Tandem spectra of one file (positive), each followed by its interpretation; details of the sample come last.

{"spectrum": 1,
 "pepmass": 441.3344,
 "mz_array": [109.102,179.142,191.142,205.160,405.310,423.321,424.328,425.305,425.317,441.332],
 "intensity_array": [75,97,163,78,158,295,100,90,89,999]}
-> The ion is C29H45O3+. A better scan would help confirm this. Estimated probability 0.94. tR 7.0 min.
Peaks: m/z 109.102 C8H13+ | m/z 179.142 C12H19O+ | m/z 191.142 C13H19O+ | m/z 205.160 C14H21O+ | m/z 405.310 C29H41O+ | m/z 423.321 C29H43O2+ | m/z 425.305 C28H41O3+ | m/z 441.332 precursor

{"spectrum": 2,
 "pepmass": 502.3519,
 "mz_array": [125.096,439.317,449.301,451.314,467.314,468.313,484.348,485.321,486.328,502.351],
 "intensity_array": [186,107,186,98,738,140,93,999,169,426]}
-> Likely formula C30H44O5 ([M+NH4]+, ion C30H48NO5+). Estimated probability 0.82. tR 6.9 min.
Peaks: m/z 125.096 C8H13O+ | m/z 439.317 C29H43O3+ | m/z 449.301 C30H41O3+ | m/z 467.314 C30H43O4+ | m/z 468.313 C29H42NO4+ | m/z 485.321 C30H45O5+ | m/z 502.351 precursor

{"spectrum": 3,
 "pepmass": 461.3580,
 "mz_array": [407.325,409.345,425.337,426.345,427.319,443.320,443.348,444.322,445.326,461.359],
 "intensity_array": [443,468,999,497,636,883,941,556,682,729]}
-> Tentative composition C29H49O4+. A better scan would help confirm this. Estimated probability 0.66. tR 7.6 min.
Peaks: m/z 407.325 C29H43O+ | m/z 425.337 C29H45O2+ | m/z 427.319 C28H43O3+ | m/z 443.348 C29H47O3+ | m/z 445.326 C28H45O4+ | m/z 461.359 precursor

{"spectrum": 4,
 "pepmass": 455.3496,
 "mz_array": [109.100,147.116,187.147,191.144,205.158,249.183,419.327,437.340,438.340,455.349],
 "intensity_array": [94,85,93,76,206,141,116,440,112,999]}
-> The ion is C30H47O3+. A better scan would help confirm this. Estimated probability 0.90. tR 7.1 min.
Peaks: m/z 109.100 C8H13+ | m/z 147.116 C11H15+ | m/z 187.147 C14H19+ | m/z 191.144 C13H19O+ | m/z 205.158 C14H21O+ | m/z 249.183 C16H25O2+ | m/z 419.327 C30H43O+ | m/z 437.340 C30H45O2+ | m/z 455.349 precursor

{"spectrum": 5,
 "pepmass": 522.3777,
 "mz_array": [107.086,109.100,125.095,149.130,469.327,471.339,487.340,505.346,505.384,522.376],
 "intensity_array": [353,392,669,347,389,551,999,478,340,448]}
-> Tentative composition C30H52NO6+. Estimated probability 0.66. tR 7.0 min.
Peaks: m/z 107.086 C8H11+ | m/z 109.100 C8H13+ | m/z 125.095 C8H13O+ | m/z 469.327 C30H45O4+ | m/z 487.340 C30H47O5+ | m/z 505.346 C30H49O6+ | m/z 522.376 precursor

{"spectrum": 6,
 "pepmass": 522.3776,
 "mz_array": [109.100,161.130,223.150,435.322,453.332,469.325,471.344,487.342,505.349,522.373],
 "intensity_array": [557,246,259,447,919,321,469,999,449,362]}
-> Tentative composition C30H52NO6+. Estimated probability 0.66. tR 7.8 min.
Peaks: m/z 109.100 C8H13+ | m/z 223.150 C17H19+ | m/z 469.325 C30H45O4+ | m/z 487.342 C30H47O5+ | m/z 505.349 C30H49O6+ | m/z 522.373 precursor

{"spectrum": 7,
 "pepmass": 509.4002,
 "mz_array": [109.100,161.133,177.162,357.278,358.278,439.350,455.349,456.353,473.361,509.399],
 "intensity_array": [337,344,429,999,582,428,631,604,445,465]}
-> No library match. Formula candidates: C28H53N4O4+, score 0.12; C29H53N2O5+, score 0.10. tR 7.4 min.

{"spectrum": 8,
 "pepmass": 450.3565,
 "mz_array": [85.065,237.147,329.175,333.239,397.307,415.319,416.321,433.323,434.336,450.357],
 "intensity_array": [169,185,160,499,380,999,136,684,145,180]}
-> Tentative composition C27H48NO4+. Likely class: Steroids and steroid derivatives. Estimated probability 0.59. tR 7.5 min.
Peaks: m/z 85.065 C5H9O+ | m/z 237.147 C14H21O3+ | m/z 333.239 C21H33O3+ | m/z 397.307 C27H41O2+ | m/z 415.319 C27H43O3+ | m/z 450.357 precursor

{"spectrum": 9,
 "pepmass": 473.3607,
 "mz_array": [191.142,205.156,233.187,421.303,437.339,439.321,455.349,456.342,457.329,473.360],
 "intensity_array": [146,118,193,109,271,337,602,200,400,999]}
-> Tentative composition C30H49O4+. Estimated probability 0.78. tR 7.0 min.
Peaks: m/z 191.142 C13H19O+ | m/z 205.156 C14H21O+ | m/z 437.339 C30H45O2+ | m/z 439.321 C29H43O3+ | m/z 455.349 C30H47O3+ | m/z 457.329 C29H45O4+ | m/z 473.360 precursor

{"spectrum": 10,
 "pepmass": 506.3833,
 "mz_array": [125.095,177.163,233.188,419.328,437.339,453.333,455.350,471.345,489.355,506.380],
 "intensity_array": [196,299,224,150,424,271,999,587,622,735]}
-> Likely formula C30H48O5 ([M+NH4]+, ion C30H52NO5+). Estimated probability 0.92. tR 7.1 min.
Peaks: m/z 125.095 C8H13O+ | m/z 233.188 C16H25O+ | m/z 453.333 C30H45O3+ | m/z 471.345 C30H47O4+ | m/z 489.355 C30H49O5+ | m/z 506.380 precursor

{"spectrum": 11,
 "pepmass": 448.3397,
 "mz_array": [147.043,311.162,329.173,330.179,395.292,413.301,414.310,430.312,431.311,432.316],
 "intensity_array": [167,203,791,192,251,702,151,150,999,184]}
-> Tentative composition C27H46NO4+. Estimated probability 0.52. tR 7.6 min.
Peaks: m/z 147.043 C9H7O2+ | m/z 395.292 C27H39O2+ | m/z 413.301 C27H41O3+ | m/z 431.311 C27H43O4+

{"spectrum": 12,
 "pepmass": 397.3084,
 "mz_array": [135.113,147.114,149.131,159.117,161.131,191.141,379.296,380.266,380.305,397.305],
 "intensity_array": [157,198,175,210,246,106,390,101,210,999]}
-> Tentative composition C27H41O2+. Estimated probability 0.56. tR 7.3 min.
Peaks: m/z 159.117 C12H15+ | m/z 191.141 C13H19O+ | m/z 379.296 C27H39O+ | m/z 397.305 precursor

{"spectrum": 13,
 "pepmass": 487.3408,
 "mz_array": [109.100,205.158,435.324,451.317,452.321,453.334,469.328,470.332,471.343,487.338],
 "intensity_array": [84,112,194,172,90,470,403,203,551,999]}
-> The ion is C30H47O5+. tR 6.8 min.

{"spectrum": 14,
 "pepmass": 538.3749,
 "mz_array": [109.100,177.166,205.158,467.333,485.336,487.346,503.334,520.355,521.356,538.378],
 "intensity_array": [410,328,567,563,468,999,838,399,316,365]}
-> Tentative composition C30H52NO7+. A better scan would help confirm this. Estimated probability 0.77. tR 7.3 min.
Peaks: m/z 109.100 C8H13+ | m/z 205.158 C14H21O+ | m/z 467.333 C27H47O6+ | m/z 503.334 C30H47O6+ | m/z 538.378 precursor

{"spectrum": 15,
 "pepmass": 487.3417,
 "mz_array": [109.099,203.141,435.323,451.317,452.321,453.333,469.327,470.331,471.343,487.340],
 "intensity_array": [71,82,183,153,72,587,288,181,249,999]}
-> The ion is C30H47O5+. tR 7.8 min.

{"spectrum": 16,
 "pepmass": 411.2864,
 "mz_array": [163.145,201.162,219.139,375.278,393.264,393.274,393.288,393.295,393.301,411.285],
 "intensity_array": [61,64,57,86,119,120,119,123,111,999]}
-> Tentative composition C27H39O3+. Possibly formed in the source. tR 7.3 min.

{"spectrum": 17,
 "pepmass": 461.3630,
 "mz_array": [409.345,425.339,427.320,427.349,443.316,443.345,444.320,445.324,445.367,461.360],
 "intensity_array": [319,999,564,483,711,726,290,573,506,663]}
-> Tentative composition C29H49O4+. tR 7.6 min.

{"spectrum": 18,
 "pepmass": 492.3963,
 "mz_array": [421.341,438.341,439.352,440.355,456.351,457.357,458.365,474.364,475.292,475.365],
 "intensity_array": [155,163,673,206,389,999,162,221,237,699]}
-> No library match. No formula scored well. Losses from the precursor: NH3 to 475.365, H2O + NH3 to 457.357. tR 7.7 min.

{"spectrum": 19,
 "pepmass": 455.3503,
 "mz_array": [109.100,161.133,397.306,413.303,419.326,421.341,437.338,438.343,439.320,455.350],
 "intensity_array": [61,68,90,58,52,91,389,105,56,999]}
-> Likely formula C30H46O3 ([M+H]+, ion C30H47O3+). Estimated probability 0.77. tR 7.6 min.
Peaks: m/z 109.100 C8H13+ | m/z 397.306 C27H41O2+ | m/z 413.303 C27H41O3+ | m/z 419.326 C30H43O+ | m/z 437.338 C30H45O2+ | m/z 439.320 C29H43O3+ | m/z 455.350 precursor

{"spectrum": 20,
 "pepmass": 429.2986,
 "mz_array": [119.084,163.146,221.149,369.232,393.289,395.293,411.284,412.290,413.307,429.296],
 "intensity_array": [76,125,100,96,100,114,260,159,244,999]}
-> The ion is C27H41O4+. A better scan would help confirm this. tR 7.0 min.

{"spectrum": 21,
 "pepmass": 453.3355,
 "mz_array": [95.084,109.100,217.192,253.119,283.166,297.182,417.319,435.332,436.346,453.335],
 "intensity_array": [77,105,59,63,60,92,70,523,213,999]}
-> Tentative composition C30H45O3+. tR 7.0 min.

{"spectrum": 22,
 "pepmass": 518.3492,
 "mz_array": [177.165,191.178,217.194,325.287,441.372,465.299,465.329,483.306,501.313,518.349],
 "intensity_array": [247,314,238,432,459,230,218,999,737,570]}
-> Likely formula C30H44O6 ([M+NH4]+, ion C30H48NO6+). A better scan would help confirm this. Estimated probability 0.88. tR 7.0 min.
Peaks: m/z 325.287 C24H37+ | m/z 465.299 C30H41O4+ | m/z 483.306 C30H43O5+ | m/z 518.349 precursor

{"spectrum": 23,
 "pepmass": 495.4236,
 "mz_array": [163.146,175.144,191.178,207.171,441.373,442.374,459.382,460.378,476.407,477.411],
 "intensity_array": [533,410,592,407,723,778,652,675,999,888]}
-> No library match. Formula candidates: C28H55N4O3+, score 0.15. Losses from the precursor: H2O to 477.411. tR 7.6 min.

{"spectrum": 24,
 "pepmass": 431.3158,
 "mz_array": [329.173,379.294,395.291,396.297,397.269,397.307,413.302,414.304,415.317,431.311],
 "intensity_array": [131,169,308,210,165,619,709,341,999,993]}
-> Tentative composition C27H43O4+. tR 7.3 min.

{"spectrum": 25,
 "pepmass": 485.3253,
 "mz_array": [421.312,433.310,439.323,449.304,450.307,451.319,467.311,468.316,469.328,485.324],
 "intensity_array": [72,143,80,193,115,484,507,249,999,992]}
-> The ion is C30H45O5+. tR 7.2 min.

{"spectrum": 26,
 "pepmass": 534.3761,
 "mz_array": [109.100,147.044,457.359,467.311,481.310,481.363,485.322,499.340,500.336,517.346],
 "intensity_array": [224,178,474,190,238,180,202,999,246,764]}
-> Tentative composition C31H52NO6+. Estimated probability 0.57. tR 7.8 min.
Peaks: m/z 109.100 C8H13+ | m/z 147.044 C9H7O2+ | m/z 467.311 C30H43O4+ | m/z 485.322 C30H45O5+ | m/z 499.340 C31H47O5+ | m/z 500.336 C30H46NO5+ | m/z 517.346 C31H49O6+

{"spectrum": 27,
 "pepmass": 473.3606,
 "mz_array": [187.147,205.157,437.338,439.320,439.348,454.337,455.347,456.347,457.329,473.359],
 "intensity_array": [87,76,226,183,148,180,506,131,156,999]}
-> The ion is C30H49O4+. A better scan would help confirm this. Estimated probability 0.92. tR 7.4 min.
Peaks: m/z 187.147 C14H19+ | m/z 205.157 C14H21O+ | m/z 437.338 C30H45O2+ | m/z 439.320 C29H43O3+ | m/z 455.347 C30H47O3+ | m/z 457.329 C29H45O4+ | m/z 473.359 precursor

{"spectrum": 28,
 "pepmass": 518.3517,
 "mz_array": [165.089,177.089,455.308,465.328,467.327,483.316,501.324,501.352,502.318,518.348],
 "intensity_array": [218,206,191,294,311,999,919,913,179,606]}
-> The ion is C30H48NO6+. A better scan would help confirm this. Estimated probability 0.90. tR 7.7 min.
Peaks: m/z 165.089 C10H13O2+ | m/z 177.089 C11H13O2+ | m/z 501.324 C30H45O6+ | m/z 502.318 C29H44NO6+ | m/z 518.348 precursor

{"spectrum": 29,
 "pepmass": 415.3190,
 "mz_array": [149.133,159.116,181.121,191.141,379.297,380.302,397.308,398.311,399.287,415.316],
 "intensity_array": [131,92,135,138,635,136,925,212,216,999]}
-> Likely formula C27H42O3 ([M+H]+, ion C27H43O3+). Estimated probability 0.79. tR 7.5 min.
Peaks: m/z 159.116 C12H15+ | m/z 181.121 C11H17O2+ | m/z 191.141 C13H19O+ | m/z 379.297 C27H39O+ | m/z 397.308 C27H41O2+ | m/z 399.287 C26H39O3+ | m/z 415.316 precursor

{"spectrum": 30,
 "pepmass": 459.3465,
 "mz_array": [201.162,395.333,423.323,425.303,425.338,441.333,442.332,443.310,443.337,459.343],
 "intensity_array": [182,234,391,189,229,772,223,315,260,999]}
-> Tentative composition C29H47O4+. Another ion of the same compound would help confirm this. Estimated probability 0.70. tR 7.0 min.
Peaks: m/z 201.162 C15H21+ | m/z 395.333 C28H43O+ | m/z 423.323 C29H43O2+ | m/z 425.303 C28H41O3+ | m/z 441.333 C29H45O3+ | m/z 443.310 C28H43O4+ | m/z 459.343 precursor

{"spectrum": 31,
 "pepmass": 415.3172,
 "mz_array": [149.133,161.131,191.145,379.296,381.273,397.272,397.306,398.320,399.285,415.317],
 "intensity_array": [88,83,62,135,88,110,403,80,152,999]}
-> Likely formula C27H42O3 ([M+H]+, ion C27H43O3+). A better scan would help confirm this. Estimated probability 0.77. tR 7.1 min.
Peaks: m/z 379.296 C27H39O+ | m/z 397.306 C27H41O2+ | m/z 399.285 C26H39O3+ | m/z 415.317 precursor

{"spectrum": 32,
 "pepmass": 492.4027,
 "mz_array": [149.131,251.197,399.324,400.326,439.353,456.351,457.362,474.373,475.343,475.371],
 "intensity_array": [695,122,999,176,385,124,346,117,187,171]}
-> Likely formula C30H50O4 ([M+NH4]+, ion C30H54NO4+). Estimated probability 0.80. tR 7.0 min.
Peaks: m/z 251.197 C16H27O2+ | m/z 399.324 C27H43O2+ | m/z 439.353 C30H47O2+ | m/z 457.362 C30H49O3+

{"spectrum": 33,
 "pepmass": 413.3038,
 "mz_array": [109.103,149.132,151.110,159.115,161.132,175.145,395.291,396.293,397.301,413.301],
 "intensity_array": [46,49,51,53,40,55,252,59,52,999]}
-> Tentative composition C27H41O3+. Possibly formed in the source. Estimated probability 0.90. tR 7.1 min.
Peaks: m/z 151.110 C10H15O+ | m/z 159.115 C12H15+ | m/z 395.291 C27H39O2+ | m/z 413.301 precursor

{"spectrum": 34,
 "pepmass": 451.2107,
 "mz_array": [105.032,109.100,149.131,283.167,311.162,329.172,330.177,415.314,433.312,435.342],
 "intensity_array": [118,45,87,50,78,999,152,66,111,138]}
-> Tentative composition C27H31O6+. Estimated probability 0.57. tR 7.2 min.
Peaks: m/z 105.032 C7H5O+ | m/z 109.100 C8H13+ | m/z 283.167 C19H23O2+ | m/z 311.162 C20H23O3+ | m/z 329.172 C20H25O4+

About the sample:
Species: Euphorbia platyclada
MS platform: Maxis II q-TOF
Preparation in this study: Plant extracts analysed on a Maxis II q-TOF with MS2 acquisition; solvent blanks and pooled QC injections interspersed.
Study: Various plant parts
MassIVE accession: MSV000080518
